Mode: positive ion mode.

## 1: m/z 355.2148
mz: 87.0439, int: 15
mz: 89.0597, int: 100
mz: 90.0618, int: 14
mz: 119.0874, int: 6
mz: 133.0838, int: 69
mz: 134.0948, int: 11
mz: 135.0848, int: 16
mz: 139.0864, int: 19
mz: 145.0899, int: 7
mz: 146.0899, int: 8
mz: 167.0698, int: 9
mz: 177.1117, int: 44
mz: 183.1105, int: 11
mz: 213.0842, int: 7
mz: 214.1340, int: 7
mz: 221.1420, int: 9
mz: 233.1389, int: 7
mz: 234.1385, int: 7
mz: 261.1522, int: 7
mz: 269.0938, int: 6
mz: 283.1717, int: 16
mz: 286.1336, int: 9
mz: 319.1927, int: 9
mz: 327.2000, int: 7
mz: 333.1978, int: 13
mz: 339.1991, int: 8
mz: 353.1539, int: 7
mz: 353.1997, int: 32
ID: Tentative composition C16H35O6S+. Eluted at 169 s.
